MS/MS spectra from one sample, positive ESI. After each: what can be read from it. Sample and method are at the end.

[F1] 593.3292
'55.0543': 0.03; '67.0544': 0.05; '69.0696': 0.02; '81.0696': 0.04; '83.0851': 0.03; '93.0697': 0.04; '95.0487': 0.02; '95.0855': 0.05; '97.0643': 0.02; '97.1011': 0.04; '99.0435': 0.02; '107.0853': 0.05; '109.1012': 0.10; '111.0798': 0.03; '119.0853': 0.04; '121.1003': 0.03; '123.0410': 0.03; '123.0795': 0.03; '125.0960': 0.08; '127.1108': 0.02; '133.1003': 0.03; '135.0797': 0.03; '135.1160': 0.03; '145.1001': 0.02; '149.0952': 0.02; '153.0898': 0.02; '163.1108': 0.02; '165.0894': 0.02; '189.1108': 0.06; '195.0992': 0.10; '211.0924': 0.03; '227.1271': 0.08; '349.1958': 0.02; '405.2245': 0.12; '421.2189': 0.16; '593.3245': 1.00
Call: Low-mass fragments fit 125.0960 C8H13O+, 119.0853 C9H11+, 109.1012 C8H13+, 107.0853 C8H11+, 99.0435 C5H7O2+, 97.1011 C7H13+, 97.0643 C6H9O+, 95.0855 C7H11+, 95.0487 C6H7O+, 93.0697 C7H9+, 83.0851 C6H11+, 81.0696 C6H9+, 69.0696 C5H9+, 67.0544 C5H7+, 55.0543 C4H7+. Eluted at 6.6 min.

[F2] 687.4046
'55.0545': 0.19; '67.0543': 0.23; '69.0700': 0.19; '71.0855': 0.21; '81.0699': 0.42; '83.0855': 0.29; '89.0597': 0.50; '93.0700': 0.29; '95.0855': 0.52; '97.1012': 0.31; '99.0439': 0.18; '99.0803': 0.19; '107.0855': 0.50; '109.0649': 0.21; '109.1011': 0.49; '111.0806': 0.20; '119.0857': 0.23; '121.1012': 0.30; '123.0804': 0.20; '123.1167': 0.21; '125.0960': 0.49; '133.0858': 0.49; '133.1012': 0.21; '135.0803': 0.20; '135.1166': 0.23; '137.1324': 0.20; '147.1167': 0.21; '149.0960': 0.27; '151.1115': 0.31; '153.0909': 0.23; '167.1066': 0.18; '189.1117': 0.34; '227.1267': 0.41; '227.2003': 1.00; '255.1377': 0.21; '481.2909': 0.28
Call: Low-mass fragments fit 167.1066 C10H15O2+, 153.0909 C9H13O2+, 151.1115 C10H15O+, 149.0960 C10H13O+, 147.1167 C11H15+, 137.1324 C10H17+, 135.1166 C10H15+, 135.0803 C9H11O+, 133.1012 C10H13+, 133.0858 C6H13O3+, 125.0960 C8H13O+, 123.1167 C9H15+, 123.0804 C8H11O+, 121.1012 C9H13+, 119.0857 C9H11+, 111.0806 C7H11O+, 109.1011 C8H13+, 109.0649 C7H9O+, 107.0855 C8H11+, 99.0803 C6H11O+, 99.0439 C5H7O2+, 97.1012 C7H13+, 95.0855 C7H11+, 93.0700 C7H9+, 89.0597 C4H9O2+, 83.0855 C6H11+, 81.0699 C6H9+, 71.0855 C5H11+, 69.0700 C5H9+, 67.0543 C5H7+, 55.0545 C4H7+. Often a marker: 133.0858 (polyethylene glycol unit), 89.0597 (polyethylene glycol unit); isomers are possible. Eluted at 6.6 min.

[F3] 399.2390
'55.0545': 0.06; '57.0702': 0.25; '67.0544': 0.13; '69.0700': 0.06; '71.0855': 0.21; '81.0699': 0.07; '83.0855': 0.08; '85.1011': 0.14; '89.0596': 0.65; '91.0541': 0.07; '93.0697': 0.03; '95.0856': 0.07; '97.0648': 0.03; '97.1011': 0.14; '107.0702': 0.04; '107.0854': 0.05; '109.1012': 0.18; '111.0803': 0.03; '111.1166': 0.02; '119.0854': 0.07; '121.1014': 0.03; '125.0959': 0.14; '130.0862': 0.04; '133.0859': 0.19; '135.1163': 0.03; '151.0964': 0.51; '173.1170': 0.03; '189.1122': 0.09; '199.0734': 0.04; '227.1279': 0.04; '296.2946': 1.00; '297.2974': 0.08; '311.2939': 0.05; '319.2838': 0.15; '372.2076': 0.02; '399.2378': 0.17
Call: Ion formula probably C18H39O7S+. Confidence 0.60. Eluted at 6.6 min.
Structure candidates for C18H38O7S [M+H]+, most likely first: 2-[2-(2-dodecoxyethoxy)ethoxy]ethyl hydrogen sulfate, CCCCCCCCCCCCOCCOCCOCCOS(=O)(=O)O 0.43; none of these 0.57
Assigned peaks: m/z 55.0545 C4H7+; m/z 57.0702 C4H9+; m/z 67.0544 C5H7+; m/z 69.0700 C5H9+; m/z 71.0855 C5H11+; m/z 81.0699 C6H9+; m/z 83.0855 C6H11+; m/z 85.1011 C6H13+; m/z 89.0596 C4H9O2+; m/z 91.0541 C7H7+; m/z 95.0856 C7H11+; m/z 97.1011 C7H13+; m/z 107.0702 C4H11O3+; m/z 107.0854 C8H11+; m/z 109.1012 C8H13+; m/z 119.0854 C9H11+; m/z 125.0959 C8H13O+; m/z 133.0859 C6H13O3+; m/z 151.0964 C6H15O4+; m/z 189.1122 C9H17O4+; m/z 319.2838 C18H39O4+ (loss of SO3); m/z 399.2378 precursor

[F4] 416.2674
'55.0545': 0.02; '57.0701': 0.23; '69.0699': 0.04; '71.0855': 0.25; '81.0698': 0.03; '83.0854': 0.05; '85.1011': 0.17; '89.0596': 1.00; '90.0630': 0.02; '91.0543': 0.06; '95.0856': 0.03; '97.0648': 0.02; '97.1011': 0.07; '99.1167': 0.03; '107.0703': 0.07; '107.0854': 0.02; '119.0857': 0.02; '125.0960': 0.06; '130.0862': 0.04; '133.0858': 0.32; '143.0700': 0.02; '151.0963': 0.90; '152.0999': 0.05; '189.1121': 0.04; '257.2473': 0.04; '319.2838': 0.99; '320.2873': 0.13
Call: Tentatively 2-[2-(2-dodecoxyethoxy)ethoxy]ethyl hydrogen sulfate, CCCCCCCCCCCCOCCOCCOCCOS(=O)(=O)O or a related isomer (C18H38O7S, [M+NH4]+). Class: Organic sulfuric acids and derivatives. Confidence 0.58. Eluted at 6.6 min.
Structure candidates for C18H38O7S [M+NH4]+, most likely first: 2-[2-(2-dodecoxyethoxy)ethoxy]ethyl hydrogen sulfate, CCCCCCCCCCCCOCCOCCOCCOS(=O)(=O)O 0.58; none of these 0.42
Assigned peaks: m/z 57.0701 C4H9+; m/z 71.0855 C5H11+; m/z 83.0854 C6H11+; m/z 85.1011 C6H13+; m/z 89.0596 C4H9O2+; m/z 91.0543 C7H7+; m/z 97.1011 C7H13+; m/z 107.0703 C4H11O3+; m/z 125.0960 C8H13O+; m/z 133.0858 C6H13O3+; m/z 151.0963 C6H15O4+; m/z 257.2473 C16H33O2+; m/z 319.2838 C18H39O4+ (loss of H3NO3S)

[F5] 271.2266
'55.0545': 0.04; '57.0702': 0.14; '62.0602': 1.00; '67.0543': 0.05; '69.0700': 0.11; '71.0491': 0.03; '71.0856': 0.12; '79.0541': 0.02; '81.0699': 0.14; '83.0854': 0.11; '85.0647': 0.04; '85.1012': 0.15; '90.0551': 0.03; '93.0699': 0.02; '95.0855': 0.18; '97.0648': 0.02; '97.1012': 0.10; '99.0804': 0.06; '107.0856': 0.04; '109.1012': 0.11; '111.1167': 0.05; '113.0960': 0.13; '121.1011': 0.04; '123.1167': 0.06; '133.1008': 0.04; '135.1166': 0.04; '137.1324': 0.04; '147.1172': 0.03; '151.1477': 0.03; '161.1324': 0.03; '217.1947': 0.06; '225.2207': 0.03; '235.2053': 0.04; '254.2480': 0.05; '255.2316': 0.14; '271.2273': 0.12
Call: C16H31O3+; most likely C16H30O3 as [M+H]+. No structure assigned. Class: Fatty Acyls. Confidence 0.90. Eluted at 6.6 min.
Structure candidates for C16H30O3 [M+H]+, most likely first: 10-keto palmitic acid, CCCCCCC(=O)CCCCCCCCC(=O)O 0.30; none of these 0.70
Assigned peaks: m/z 57.0702 C4H9+; m/z 67.0543 C5H7+; m/z 69.0700 C5H9+; m/z 71.0856 C5H11+; m/z 81.0699 C6H9+; m/z 83.0854 C6H11+; m/z 85.1012 C6H13+; m/z 95.0855 C7H11+; m/z 97.1012 C7H13+; m/z 99.0804 C6H11O+; m/z 109.1012 C8H13+; m/z 111.1167 C8H15+; m/z 113.0960 C7H13O+; m/z 123.1167 C9H15+; m/z 133.1008 C10H13+; m/z 135.1166 C10H15+; m/z 137.1324 C10H17+; m/z 217.1947 C16H25+ (loss of 3 H2O); m/z 235.2053 C16H27O+ (loss of 2 H2O); m/z 271.2273 precursor

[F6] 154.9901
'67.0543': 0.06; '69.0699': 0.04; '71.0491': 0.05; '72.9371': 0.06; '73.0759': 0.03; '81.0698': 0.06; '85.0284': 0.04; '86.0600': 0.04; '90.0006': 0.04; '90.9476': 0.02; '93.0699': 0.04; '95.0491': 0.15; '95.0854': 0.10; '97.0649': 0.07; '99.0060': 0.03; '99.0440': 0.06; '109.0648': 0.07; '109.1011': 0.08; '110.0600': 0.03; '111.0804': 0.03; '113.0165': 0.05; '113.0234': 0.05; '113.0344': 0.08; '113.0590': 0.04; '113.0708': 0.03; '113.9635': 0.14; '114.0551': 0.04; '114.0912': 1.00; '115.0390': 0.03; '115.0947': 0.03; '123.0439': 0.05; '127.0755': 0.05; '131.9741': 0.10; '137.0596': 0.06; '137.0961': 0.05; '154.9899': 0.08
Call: Reads as inorganic or metal-containing ion. A better scan would help confirm this. Confidence 0.78. Eluted at 6.6 min.

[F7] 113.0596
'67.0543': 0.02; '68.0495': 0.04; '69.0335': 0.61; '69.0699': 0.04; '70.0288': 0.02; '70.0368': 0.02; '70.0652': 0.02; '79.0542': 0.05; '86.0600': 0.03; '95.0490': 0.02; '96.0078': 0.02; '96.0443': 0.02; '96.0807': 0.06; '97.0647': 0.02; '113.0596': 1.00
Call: Tentatively (Hydroxyethyl)methacrylate, C=C(C)C(=O)OCCO (C6H10O3, [M+H-H2O]+). Confidence 0.67. Eluted at 6.6 min.
Structure candidates for C6H10O3 [M+H-H2O]+, most likely first: (Hydroxyethyl)methacrylate, C=C(C)C(=O)OCCO 0.67; none of these 0.33
Assigned peaks: m/z 69.0335 C4H5O+ (loss of C2H4O); m/z 69.0699 C5H9+ (loss of CO2); m/z 113.0596 precursor

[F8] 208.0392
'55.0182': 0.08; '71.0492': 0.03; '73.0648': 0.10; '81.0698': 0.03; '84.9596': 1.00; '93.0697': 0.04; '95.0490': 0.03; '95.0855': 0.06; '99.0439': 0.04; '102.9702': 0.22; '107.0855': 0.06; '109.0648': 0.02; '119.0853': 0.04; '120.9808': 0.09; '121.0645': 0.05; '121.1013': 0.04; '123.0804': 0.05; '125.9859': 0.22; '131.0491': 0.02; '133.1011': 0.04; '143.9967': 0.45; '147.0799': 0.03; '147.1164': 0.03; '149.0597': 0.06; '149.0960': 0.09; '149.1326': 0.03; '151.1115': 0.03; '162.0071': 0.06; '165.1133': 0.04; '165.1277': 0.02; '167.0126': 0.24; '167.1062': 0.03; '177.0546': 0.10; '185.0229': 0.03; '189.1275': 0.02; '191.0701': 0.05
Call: Reads as calcium adduct ion (CaC7H10N3O2+). Confidence 0.63. Eluted at 6.6 min.

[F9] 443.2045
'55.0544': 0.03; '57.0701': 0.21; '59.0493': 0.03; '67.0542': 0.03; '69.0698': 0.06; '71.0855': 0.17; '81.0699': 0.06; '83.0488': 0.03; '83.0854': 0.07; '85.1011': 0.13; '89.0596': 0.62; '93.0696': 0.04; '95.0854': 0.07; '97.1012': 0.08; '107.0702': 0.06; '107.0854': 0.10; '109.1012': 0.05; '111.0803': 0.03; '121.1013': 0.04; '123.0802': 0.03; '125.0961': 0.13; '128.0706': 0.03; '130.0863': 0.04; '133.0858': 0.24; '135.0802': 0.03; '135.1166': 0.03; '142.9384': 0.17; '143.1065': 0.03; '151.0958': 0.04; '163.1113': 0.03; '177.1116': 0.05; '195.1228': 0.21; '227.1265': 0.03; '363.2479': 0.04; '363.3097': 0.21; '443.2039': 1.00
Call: Tentative formulas, best first: C18H36O10P+ (85% of fragment height). Low-mass fragments fit 135.1166 C10H15+, 133.0858 C6H13O3+, 130.0863 C6H12NO2+, 128.0706 C6H10NO2+, 125.0961 C8H13O+, 121.1013 C9H13+, 109.1012 C8H13+, 107.0854 C8H11+, 107.0702 C4H11O3+, 97.1012 C7H13+, 95.0854 C7H11+, 93.0696 C7H9+, 89.0596 C4H9O2+, 85.1011 C6H13+, 83.0854 C6H11+, 81.0699 C6H9+, 71.0855 C5H11+, 69.0698 C5H9+, 57.0701 C4H9+, 55.0544 C4H7+. Often a marker: 133.0858 (polyethylene glycol unit), 89.0596 (polyethylene glycol unit); isomers are possible. Eluted at 6.6 min.

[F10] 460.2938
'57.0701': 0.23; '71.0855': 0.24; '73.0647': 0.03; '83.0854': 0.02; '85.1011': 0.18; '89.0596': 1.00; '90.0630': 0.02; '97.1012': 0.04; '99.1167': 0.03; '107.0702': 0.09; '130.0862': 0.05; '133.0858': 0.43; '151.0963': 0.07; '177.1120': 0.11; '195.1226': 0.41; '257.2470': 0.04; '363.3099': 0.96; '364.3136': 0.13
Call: Tentatively CCCCCCCCCCCCOCCOCCOCCOCCOS(=O)(=O)O or a related isomer (C20H42O8S, [M+NH4]+). Class: Organic sulfuric acids and derivatives. Confidence 0.56. Eluted at 6.7 min.
Structure candidates for C20H42O8S [M+NH4]+, most likely first: CCCCCCCCCCCCOCCOCCOCCOCCOS(=O)(=O)O 0.56; none of these 0.44
Assigned peaks: m/z 57.0701 C4H9+; m/z 71.0855 C5H11+; m/z 85.1011 C6H13+; m/z 89.0596 C4H9O2+; m/z 107.0702 C4H11O3+; m/z 133.0858 C6H13O3+; m/z 151.0963 C6H15O4+; m/z 177.1120 C8H17O4+; m/z 195.1226 C8H19O5+; m/z 363.3099 C20H43O5+ (loss of H3NO3S)

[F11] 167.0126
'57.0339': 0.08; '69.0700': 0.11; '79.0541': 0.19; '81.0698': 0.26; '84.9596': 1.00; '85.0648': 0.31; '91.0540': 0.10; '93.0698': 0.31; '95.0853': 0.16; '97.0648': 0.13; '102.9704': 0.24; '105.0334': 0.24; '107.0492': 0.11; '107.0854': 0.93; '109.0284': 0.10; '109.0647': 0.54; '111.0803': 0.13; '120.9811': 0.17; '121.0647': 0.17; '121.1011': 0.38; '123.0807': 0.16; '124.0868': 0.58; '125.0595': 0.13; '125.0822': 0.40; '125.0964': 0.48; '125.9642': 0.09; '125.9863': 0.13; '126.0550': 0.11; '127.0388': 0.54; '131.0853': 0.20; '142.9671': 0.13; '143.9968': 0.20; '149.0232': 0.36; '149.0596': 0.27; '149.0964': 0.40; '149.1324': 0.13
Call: Reads as calcium adduct ion (CaC5H7N2O2+). A better scan would help confirm this. Confidence 0.87. Eluted at 6.7 min.

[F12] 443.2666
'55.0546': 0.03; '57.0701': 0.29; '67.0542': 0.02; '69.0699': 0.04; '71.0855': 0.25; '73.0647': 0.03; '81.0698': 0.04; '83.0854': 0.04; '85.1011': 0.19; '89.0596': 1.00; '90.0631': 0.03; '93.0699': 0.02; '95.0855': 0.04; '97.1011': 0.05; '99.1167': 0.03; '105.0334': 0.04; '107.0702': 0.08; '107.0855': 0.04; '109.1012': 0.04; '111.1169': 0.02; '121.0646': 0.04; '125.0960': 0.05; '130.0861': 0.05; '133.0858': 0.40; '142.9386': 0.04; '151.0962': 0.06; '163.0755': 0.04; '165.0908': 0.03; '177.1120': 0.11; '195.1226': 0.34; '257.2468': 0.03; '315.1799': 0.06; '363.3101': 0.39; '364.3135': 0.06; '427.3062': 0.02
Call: Tentatively CCCCCCCCCCCCOCCOCCOCCOCCOS(=O)(=O)O or a related isomer (C20H42O8S, [M+H]+). Class: Organic sulfuric acids and derivatives. Confidence 0.52. Eluted at 6.7 min.
Structure candidates for C20H42O8S [M+H]+, most likely first: CCCCCCCCCCCCOCCOCCOCCOCCOS(=O)(=O)O 0.52; none of these 0.48
Assigned peaks: m/z 57.0701 C4H9+; m/z 69.0699 C5H9+; m/z 71.0855 C5H11+; m/z 81.0698 C6H9+; m/z 83.0854 C6H11+; m/z 85.1011 C6H13+; m/z 89.0596 C4H9O2+; m/z 95.0855 C7H11+; m/z 97.1011 C7H13+; m/z 107.0702 C4H11O3+; m/z 107.0855 C8H11+; m/z 121.0646 C8H9O+; m/z 125.0960 C8H13O+; m/z 133.0858 C6H13O3+; m/z 151.0962 C6H15O4+; m/z 177.1120 C8H17O4+; m/z 195.1226 C8H19O5+; m/z 363.3101 C20H43O5+ (loss of SO3)

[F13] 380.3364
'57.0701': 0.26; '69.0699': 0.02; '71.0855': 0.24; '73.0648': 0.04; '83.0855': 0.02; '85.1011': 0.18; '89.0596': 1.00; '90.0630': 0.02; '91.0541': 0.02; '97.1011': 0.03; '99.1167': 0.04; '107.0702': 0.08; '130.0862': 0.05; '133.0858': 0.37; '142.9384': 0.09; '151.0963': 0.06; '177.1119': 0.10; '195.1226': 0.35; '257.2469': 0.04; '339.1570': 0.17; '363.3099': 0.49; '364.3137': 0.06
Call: Likely 3,6,9,12-Tetraoxatetracosan-1-ol, CCCCCCCCCCCCOCCOCCOCCOCCO or a close isomer (C20H42O5, [M+NH4]+). Class: Organooxygen compounds. Confidence 0.80. Eluted at 6.7 min.
Structure candidates for C20H42O5 [M+NH4]+, most likely first: 3,6,9,12-Tetraoxatetracosan-1-ol, CCCCCCCCCCCCOCCOCCOCCOCCO 0.80; 2-[2-[2-[2-(3-methylundecoxy)ethoxy]ethoxy]ethoxy]ethanol, CCCCCCCCC(C)CCOCCOCCOCCOCCO 0.06; none of these 0.14
Assigned peaks: m/z 57.0701 C4H9+; m/z 71.0855 C5H11+; m/z 85.1011 C6H13+; m/z 107.0702 C4H11O3+; m/z 151.0963 C6H15O4+; m/z 195.1226 C8H19O5+; m/z 363.3099 C20H43O5+ (loss of NH3)

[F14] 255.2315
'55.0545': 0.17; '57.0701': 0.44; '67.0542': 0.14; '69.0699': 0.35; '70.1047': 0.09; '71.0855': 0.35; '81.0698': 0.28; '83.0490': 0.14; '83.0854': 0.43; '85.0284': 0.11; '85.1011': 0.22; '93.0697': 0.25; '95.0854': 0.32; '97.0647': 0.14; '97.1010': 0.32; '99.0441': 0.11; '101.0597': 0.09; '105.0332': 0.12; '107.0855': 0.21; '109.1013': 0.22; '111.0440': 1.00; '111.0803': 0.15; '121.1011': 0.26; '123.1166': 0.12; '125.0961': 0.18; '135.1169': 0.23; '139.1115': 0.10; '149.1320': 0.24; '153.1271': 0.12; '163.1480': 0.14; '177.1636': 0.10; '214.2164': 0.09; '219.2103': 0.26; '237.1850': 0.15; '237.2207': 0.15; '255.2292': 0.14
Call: The ion is C16H31O2+. Class: Fatty Acyls. Confidence 1.00. Eluted at 6.7 min.
Assigned peaks: m/z 55.0545 C4H7+; m/z 57.0701 C4H9+; m/z 67.0542 C5H7+; m/z 69.0699 C5H9+; m/z 71.0855 C5H11+; m/z 81.0698 C6H9+; m/z 83.0490 C5H7O+; m/z 83.0854 C6H11+; m/z 85.0284 C4H5O2+; m/z 85.1011 C6H13+; m/z 93.0697 C7H9+; m/z 95.0854 C7H11+; m/z 97.0647 C6H9O+; m/z 97.1010 C7H13+; m/z 99.0441 C5H7O2+; m/z 101.0597 C5H9O2+; m/z 107.0855 C8H11+; m/z 109.1013 C8H13+; m/z 111.0803 C7H11O+; m/z 121.1011 C9H13+; m/z 123.1166 C9H15+; m/z 125.0961 C8H13O+; m/z 135.1169 C10H15+; m/z 139.1115 C9H15O+; m/z 153.1271 C10H17O+; m/z 177.1636 C13H21+ (loss of C3H10O2); m/z 219.2103 C16H27+ (loss of 2 H2O); m/z 237.2207 C16H29O+ (loss of H2O); m/z 255.2292 precursor

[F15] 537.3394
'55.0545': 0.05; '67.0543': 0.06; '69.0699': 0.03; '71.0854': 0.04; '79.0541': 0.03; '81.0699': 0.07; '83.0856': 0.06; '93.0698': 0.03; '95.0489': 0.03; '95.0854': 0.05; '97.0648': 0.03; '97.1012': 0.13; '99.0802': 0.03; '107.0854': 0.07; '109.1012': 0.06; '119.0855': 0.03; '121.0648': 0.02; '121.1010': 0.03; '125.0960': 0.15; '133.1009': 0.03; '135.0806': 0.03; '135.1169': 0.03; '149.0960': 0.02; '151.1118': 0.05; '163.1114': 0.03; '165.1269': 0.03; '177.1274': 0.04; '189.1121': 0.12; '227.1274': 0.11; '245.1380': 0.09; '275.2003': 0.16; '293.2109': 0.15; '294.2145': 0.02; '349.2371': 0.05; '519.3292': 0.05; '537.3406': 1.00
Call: [M+Na]+ of C28H50O8, probably CC(C)(C)CC(C)(C)c1ccc(OCCOCCOCCOCCOCCOCCOCCO)cc1. Class: Benzene and substituted derivatives. This ion alone may not settle the call. Confidence 0.71. Eluted at 6.7 min.
Assigned peaks: m/z 55.0545 C4H7+; m/z 67.0543 C5H7+; m/z 69.0699 C5H9+; m/z 71.0854 C5H11+ (*CC(C)(C)C); m/z 79.0541 C6H7+; m/z 81.0699 C6H9+; m/z 83.0856 C6H11+; m/z 93.0698 C7H9+; m/z 95.0489 C6H7O+; m/z 95.0854 C7H11+; m/z 97.0648 C6H9O+; m/z 97.1012 C7H13+; m/z 99.0802 C6H11O+; m/z 107.0854 C8H11+; m/z 109.1012 C8H13+; m/z 119.0855 C9H11+; m/z 121.0648 C8H9O+; m/z 121.1010 C9H13+; m/z 125.0960 C8H13O+; m/z 133.1009 C10H13+; m/z 135.0806 C9H11O+; m/z 135.1169 C10H15+; m/z 149.0960 C10H13O+; m/z 151.1118 C10H15O+; m/z 163.1114 C11H15O+; m/z 165.1269 C11H17O+; m/z 177.1274 C12H17O+; m/z 189.1121 C9H17O4+; m/z 227.1274 C12H19O4+; m/z 245.1380 C12H21O5+; m/z 275.2003 C18H27O2+; m/z 293.2109 C18H29O3+ (*OCCOCCOc1ccc(C(C)(C)CC(C)(C)C)cc1); m/z 349.2371 C21H33O4+; m/z 519.3292 C28H48NaO7+ (loss of H2O); m/z 537.3406 precursor

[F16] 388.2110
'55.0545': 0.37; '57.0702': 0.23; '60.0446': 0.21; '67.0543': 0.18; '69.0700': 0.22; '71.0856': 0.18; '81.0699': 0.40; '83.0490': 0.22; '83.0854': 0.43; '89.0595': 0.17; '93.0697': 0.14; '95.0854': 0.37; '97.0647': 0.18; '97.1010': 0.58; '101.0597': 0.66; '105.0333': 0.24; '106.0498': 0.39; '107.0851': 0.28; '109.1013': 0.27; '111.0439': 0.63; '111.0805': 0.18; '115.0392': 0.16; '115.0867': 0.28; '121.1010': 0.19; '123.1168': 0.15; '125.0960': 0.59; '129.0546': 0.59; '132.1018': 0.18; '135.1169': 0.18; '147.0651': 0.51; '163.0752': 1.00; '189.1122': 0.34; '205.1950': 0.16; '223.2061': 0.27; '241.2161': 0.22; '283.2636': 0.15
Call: The ion is C22H30NO5+. A better scan would help confirm this. Confidence 0.96. Eluted at 6.7 min.
Assigned peaks: m/z 55.0545 C4H7+; m/z 57.0702 C4H9+; m/z 67.0543 C5H7+; m/z 69.0700 C5H9+; m/z 71.0856 C5H11+; m/z 81.0699 C6H9+; m/z 83.0490 C5H7O+; m/z 83.0854 C6H11+; m/z 93.0697 C7H9+; m/z 95.0854 C7H11+; m/z 97.0647 C6H9O+; m/z 97.1010 C7H13+; m/z 101.0597 C5H9O2+; m/z 105.0333 C7H5O+; m/z 107.0851 C8H11+; m/z 109.1013 C8H13+; m/z 111.0439 C6H7O2+; m/z 111.0805 C7H11O+; m/z 115.0392 C5H7O3+; m/z 121.1010 C9H13+; m/z 123.1168 C9H15+; m/z 125.0960 C8H13O+; m/z 129.0546 C6H9O3+; m/z 135.1169 C10H15+; m/z 147.0651 C6H11O4+; m/z 163.0752 C10H11O2+; m/z 189.1122 C9H17O4+; m/z 205.1950 C15H25+

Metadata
Source given for the study: built environment
Acquired on: Q Exactive
Study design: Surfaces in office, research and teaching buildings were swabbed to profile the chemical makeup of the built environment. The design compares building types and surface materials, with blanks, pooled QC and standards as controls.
Method: C18 positive ESI Q Exactive Plus
Setting: research building
Surface location: WomensRestroom_DoorHandle
Material: both metal part and wood surrounding (darkish area) surface swab
Extract: 50% ethanol
Study: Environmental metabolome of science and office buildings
Tags: built environment
Accession: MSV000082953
